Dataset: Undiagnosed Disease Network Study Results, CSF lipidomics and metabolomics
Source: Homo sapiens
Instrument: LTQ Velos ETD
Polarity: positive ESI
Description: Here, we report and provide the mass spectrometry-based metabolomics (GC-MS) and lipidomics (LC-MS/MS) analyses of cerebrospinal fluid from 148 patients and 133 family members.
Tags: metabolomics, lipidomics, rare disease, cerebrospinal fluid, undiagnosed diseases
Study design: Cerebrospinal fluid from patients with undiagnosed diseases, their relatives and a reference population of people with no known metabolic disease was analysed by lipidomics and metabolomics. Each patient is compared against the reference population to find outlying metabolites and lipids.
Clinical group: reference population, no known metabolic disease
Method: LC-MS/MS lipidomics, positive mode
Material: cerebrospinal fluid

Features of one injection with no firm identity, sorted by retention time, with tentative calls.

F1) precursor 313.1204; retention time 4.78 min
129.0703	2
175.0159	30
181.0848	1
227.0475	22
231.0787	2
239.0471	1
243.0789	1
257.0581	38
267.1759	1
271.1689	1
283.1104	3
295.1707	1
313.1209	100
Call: Losses from the precursor: C4H8 to 257.0581. Formula candidates: C15H22O5P+, score 0.61; C20H18NaO2+, score 0.18. If right, neutral C15H21O5P, [M+H]+. Assuming C15H22O5P+: fragments: 283.1104 C14H20O4P+, 257.0581 C11H14O5P+, 227.0475 C10H12O4P+, 175.0159 C6H8O4P+, 129.0703 C10H9+.

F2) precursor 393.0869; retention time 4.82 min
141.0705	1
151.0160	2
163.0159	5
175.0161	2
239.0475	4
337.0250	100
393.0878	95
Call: Losses from the precursor: C4H8 to 337.0250. Formula candidates: C15H23O8P2+, score 0.52; C20H19NaO5P+, score 0.16. If right, neutral C15H22O8P2, [M+H]+. Assuming C15H23O8P2+: main product ions: 337.0250 C11H15O8P2+, 239.0475 C11H12O4P+, 163.0159 C5H8O4P+.

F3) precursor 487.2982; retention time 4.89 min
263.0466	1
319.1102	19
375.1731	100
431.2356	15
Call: [M+H]+ of C29H43O4P; best candidate, uncertain: CC(C)(C)c1cc2c(c(C(C)(C)C)c1)OP(=O)(O)Oc1c(cc(C(C)(C)C)cc1C(C)(C)C)C2. Likely class: Organic phosphoric acids and derivatives.
Peak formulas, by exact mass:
m/z 431.2356 C25H36O4P+ (loss of C4H8)
m/z 375.1731 C21H28O4P+
m/z 319.1102 C17H20O4P+
Candidates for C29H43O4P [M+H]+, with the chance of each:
CC(C)(C)c1cc2c(c(C(C)(C)C)c1)OP(=O)(O)Oc1c(cc(C(C)(C)C)cc1C(C)(C)C)C2: 54%
CC(C)(C)c1ccc2c(C(C)(C)C)c1Cc1c(C(C)(C)C)ccc(c1C(C)(C)C)OP(=O)(O)O2: 4%
COP1(=O)Oc2c(cc(C(C)(C)C)cc2C(C)(C)C)-c2cc(C(C)(C)C)cc(C(C)(C)C)c2O1: 4%
CC(C)(C)c1cc2c(c(C(C)(C)C)c1)Cc1c(cc(C(C)(C)C)cc1C(C)(C)C)OP(=O)(O)O2: 4%
not listed: 34%

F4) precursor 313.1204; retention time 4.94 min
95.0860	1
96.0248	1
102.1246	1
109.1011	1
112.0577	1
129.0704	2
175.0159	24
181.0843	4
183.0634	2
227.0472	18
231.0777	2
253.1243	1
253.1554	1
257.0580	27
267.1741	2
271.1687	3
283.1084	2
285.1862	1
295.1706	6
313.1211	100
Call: Losses from the precursor: C4H8 to 257.0580. Formula candidates: C15H22O5P+, score 0.59. If right, neutral C15H21O5P, [M+H]+. Assuming C15H22O5P+: main product ions: 257.0580 C11H14O5P+, 227.0472 C10H12O4P+, 175.0159 C6H8O4P+, 129.0704 C10H9+, 109.1011 C8H13+.

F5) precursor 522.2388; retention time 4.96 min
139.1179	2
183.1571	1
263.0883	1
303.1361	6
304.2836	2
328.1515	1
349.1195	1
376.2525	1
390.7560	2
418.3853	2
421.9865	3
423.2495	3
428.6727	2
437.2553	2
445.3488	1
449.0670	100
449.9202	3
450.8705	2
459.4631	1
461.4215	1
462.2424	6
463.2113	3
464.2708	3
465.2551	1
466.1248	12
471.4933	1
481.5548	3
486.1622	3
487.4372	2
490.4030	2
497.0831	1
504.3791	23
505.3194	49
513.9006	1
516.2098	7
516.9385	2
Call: Tentative composition C32H32N3O4+. This scan alone may not settle the call. Some main peaks are unassigned, so the spectrum may be mixed.

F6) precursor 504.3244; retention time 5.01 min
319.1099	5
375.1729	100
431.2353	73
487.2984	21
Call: Tentative composition C29H47NO4P+.
Peak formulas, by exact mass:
m/z 487.2984 C29H44O4P+ (loss of NH3)
m/z 431.2353 C25H36O4P+ (loss of C4H11N)
m/z 375.1729 C21H28O4P+
m/z 319.1099 C17H20O4P+
Candidates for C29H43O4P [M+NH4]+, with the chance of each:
CC(C)(C)c1cc2c(c(C(C)(C)C)c1)OP(=O)(O)Oc1c(cc(C(C)(C)C)cc1C(C)(C)C)C2: 47%
not listed: 53%

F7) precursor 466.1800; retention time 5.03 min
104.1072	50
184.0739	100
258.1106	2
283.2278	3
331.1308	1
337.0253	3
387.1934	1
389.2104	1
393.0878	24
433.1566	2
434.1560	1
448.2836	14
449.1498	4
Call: Small ions: 104.1072 C5H14NO+. Formula candidates: C19H29N3NaO9+, score 0.09.

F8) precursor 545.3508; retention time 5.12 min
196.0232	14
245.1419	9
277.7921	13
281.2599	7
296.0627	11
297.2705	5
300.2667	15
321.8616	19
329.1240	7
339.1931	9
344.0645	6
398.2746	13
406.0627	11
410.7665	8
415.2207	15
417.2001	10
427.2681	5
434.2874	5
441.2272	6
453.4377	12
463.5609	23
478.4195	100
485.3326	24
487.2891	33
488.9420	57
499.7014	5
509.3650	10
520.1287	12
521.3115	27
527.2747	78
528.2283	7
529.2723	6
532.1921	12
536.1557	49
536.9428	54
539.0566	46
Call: Tentative composition C31H50N2O4P+. Another ion of the same compound would help confirm this. Some main peaks are unassigned, so the spectrum may be mixed.

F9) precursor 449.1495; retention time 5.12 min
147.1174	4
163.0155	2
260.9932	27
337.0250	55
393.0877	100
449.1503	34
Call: Losses from the precursor: C4H8 to 393.0877. Formula candidates: C20H25N4O6S+, score 0.65; C24H27NaO5P+, score 0.12. If right, neutral C20H24N4O6S, [M+H]+. Assuming C20H25N4O6S+: peaks explained: 393.0877 C16H17N4O6S+, 337.0250 C12H9N4O6S+, 260.9932 C6H5N4O6S+.

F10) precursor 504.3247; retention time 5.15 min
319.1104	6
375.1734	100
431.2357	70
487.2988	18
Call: Tentative composition C29H47NO4P+.
Peak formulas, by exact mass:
m/z 487.2988 C29H44O4P+ (loss of NH3)
m/z 431.2357 C25H36O4P+ (loss of C4H11N)
m/z 375.1734 C21H28O4P+
m/z 319.1104 C17H20O4P+
Candidates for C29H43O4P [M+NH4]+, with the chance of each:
CC(C)(C)c1cc2c(c(C(C)(C)C)c1)OP(=O)(O)Oc1c(cc(C(C)(C)C)cc1C(C)(C)C)C2: 47%
not listed: 53%

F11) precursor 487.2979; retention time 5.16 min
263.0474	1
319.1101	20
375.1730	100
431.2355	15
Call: [M+H]+ of C29H43O4P; best candidate, uncertain: CC(C)(C)c1cc2c(c(C(C)(C)C)c1)OP(=O)(O)Oc1c(cc(C(C)(C)C)cc1C(C)(C)C)C2. Likely class: Organic phosphoric acids and derivatives.
Peak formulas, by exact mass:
m/z 431.2355 C25H36O4P+ (loss of C4H8)
m/z 375.1730 C21H28O4P+
m/z 319.1101 C17H20O4P+
Candidates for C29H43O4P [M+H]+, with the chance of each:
CC(C)(C)c1cc2c(c(C(C)(C)C)c1)OP(=O)(O)Oc1c(cc(C(C)(C)C)cc1C(C)(C)C)C2: 54%
CC(C)(C)c1ccc2c(C(C)(C)C)c1Cc1c(C(C)(C)C)ccc(c1C(C)(C)C)OP(=O)(O)O2: 4%
COP1(=O)Oc2c(cc(C(C)(C)C)cc2C(C)(C)C)-c2cc(C(C)(C)C)cc(C(C)(C)C)c2O1: 4%
CC(C)(C)c1cc2c(c(C(C)(C)C)c1)Cc1c(cc(C(C)(C)C)cc1C(C)(C)C)OP(=O)(O)O2: 4%
not listed: 34%

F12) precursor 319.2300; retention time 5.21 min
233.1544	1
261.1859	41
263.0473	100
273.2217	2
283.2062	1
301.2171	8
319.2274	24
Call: Tentative composition C20H31O3+.

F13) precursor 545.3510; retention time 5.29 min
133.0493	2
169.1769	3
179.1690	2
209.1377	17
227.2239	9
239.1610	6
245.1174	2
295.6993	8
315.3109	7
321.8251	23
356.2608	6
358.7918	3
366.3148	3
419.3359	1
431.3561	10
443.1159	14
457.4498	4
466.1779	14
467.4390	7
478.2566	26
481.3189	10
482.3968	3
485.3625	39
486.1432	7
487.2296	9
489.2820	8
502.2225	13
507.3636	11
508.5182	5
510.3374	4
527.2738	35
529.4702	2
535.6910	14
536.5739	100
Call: Tentative composition C31H50N2O4P+. Another ion of the same compound would help confirm this. Some main peaks are unassigned, so the spectrum may be mixed.

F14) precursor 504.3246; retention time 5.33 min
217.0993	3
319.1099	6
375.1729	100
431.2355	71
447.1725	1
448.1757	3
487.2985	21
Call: Tentative composition C29H47NO4P+.
Peak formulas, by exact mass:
m/z 487.2985 C29H44O4P+ (loss of NH3)
m/z 431.2355 C25H36O4P+ (loss of C4H11N)
m/z 375.1729 C21H28O4P+
m/z 319.1099 C17H20O4P+
Candidates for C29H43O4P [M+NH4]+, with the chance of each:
CC(C)(C)c1cc2c(c(C(C)(C)C)c1)OP(=O)(O)Oc1c(cc(C(C)(C)C)cc1C(C)(C)C)C2: 47%
not listed: 53%

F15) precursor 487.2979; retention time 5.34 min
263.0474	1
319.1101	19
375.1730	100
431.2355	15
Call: [M+H]+ of C29H43O4P; best candidate, uncertain: CC(C)(C)c1cc2c(c(C(C)(C)C)c1)OP(=O)(O)Oc1c(cc(C(C)(C)C)cc1C(C)(C)C)C2. Likely class: Organic phosphoric acids and derivatives.
Peak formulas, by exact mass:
m/z 431.2355 C25H36O4P+ (loss of C4H8)
m/z 375.1730 C21H28O4P+
m/z 319.1101 C17H20O4P+
Candidates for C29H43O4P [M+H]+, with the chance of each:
CC(C)(C)c1cc2c(c(C(C)(C)C)c1)OP(=O)(O)Oc1c(cc(C(C)(C)C)cc1C(C)(C)C)C2: 54%
CC(C)(C)c1ccc2c(C(C)(C)C)c1Cc1c(C(C)(C)C)ccc(c1C(C)(C)C)OP(=O)(O)O2: 4%
COP1(=O)Oc2c(cc(C(C)(C)C)cc2C(C)(C)C)-c2cc(C(C)(C)C)cc(C(C)(C)C)c2O1: 4%
CC(C)(C)c1cc2c(c(C(C)(C)C)c1)Cc1c(cc(C(C)(C)C)cc1C(C)(C)C)OP(=O)(O)O2: 4%
not listed: 34%

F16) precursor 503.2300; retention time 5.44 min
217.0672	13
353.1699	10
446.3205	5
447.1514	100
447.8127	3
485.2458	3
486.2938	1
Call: Tentative composition C28H31N4O5+. This scan alone may not settle the call.
